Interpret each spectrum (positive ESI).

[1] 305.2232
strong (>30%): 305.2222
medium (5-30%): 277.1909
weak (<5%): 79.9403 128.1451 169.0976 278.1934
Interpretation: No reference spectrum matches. Tentative formulas, best first: C18H29N2O2+ (score 0.10, explains 61%). Fragments with one fitting formula: 169.0976 C8H13N2O2+. It comes off at 2.4 min.

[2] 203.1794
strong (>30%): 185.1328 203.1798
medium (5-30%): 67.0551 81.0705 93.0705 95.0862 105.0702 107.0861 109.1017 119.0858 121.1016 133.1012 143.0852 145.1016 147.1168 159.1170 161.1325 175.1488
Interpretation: The ion is C15H23+. (p = 1.00). It comes off at 6.0 min.
Peak formulas, by exact mass: 67.0551 C5H7+; 81.0705 C6H9+; 93.0705 C7H9+; 95.0862 C7H11+; 105.0702 C8H9+ (loss of C7H14); 107.0861 C8H11+ (loss of C7H12); 109.1017 C8H13+ (loss of C7H10); 119.0858 C9H11+ (loss of C6H12); 121.1016 C9H13+ (loss of C6H10); 133.1012 C10H13+ (loss of C5H10); 145.1016 C11H13+ (loss of C4H10); 147.1168 C11H15+ (loss of C4H8); 159.1170 C12H15+ (loss of C3H8); 161.1325 C12H17+ (loss of C3H6); 175.1488 C13H19+ (loss of C2H4); 203.1798 precursor

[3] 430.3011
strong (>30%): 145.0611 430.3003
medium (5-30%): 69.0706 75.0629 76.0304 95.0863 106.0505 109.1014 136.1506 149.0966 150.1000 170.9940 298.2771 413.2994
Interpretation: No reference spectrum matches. No formula scored well. Fragments with one fitting formula: 149.0966 C10H13O+, 145.0611 C5H9N2O3+, 109.1014 C8H13+, 106.0505 C3H8NO3+, 95.0863 C7H11+, 69.0706 C5H9+. It comes off at 6.3 min.

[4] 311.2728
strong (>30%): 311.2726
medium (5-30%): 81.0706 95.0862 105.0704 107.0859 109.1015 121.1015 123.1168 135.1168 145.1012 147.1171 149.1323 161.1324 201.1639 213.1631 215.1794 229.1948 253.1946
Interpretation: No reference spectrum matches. Tentative formulas, best first: C23H35+ (score 0.76, explains 87%). If C23H35+: peaks explained: 229.1948 C17H25+, 215.1794 C16H23+, 201.1639 C15H21+, 161.1324 C12H17+, 149.1323 C11H17+, 147.1171 C11H15+, 145.1012 C11H13+, 135.1168 C10H15+, 123.1168 C9H15+, 121.1015 C9H13+, 109.1015 C8H13+, 107.0859 C8H11+, 105.0704 C8H9+, 95.0862 C7H11+, 81.0706 C6H9+. It comes off at 5.2 min.

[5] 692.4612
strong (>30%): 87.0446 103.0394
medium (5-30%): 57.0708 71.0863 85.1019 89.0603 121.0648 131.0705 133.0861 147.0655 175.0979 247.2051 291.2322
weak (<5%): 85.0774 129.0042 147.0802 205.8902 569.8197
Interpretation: Tentatively CCCCCCCCCc1ccc(OCCOCCOCCOCCOCCOCCOCCOCCOCCOCC(=O)O)cc1 or a related isomer (C35H62O12, [M+NH4]+). (p = 0.53). It comes off at 6.8 min.
Peak formulas, by exact mass: 57.0708 C4H9+; 71.0863 C5H11+; 85.1019 C6H13+; 87.0446 C4H7O2+; 89.0603 C4H9O2+; 103.0394 C4H7O3+; 121.0648 C8H9O+; 129.0042 CH5O7+; 131.0705 C6H11O3+; 133.0861 C6H13O3+; 147.0655 C6H11O4+; 175.0979 C8H15O4+; 291.2322 C19H31O2+
Candidates for C35H62O12 [M+NH4]+, with the chance of each: CCCCCCCCCc1ccc(OCCOCCOCCOCCOCCOCCOCCOCCOCCOCC(=O)O)cc1 0.42; CCC(C)CCC(CC)c1ccc(OCCOCCOCCOCCOCCOCCOCCOCCOCCOCC(=O)O)cc1 0.06; something else 0.52

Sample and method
Sample origin: Rattus norvegicus
Acquired on: Q Exactive
Time: time point 3
Extract: methanol-water methanol-water (1:1)
Treatment: prebiotic diet (GOS and polydextrose)
Method: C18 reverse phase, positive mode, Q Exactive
Material: feces
Strain: Sprague Dawley
Sleep: sleep deprivation
Latitude and longitude as deposited: 42.06 N, 87.67 W
Title: ONR Primary - Stool and Plasma
Tags: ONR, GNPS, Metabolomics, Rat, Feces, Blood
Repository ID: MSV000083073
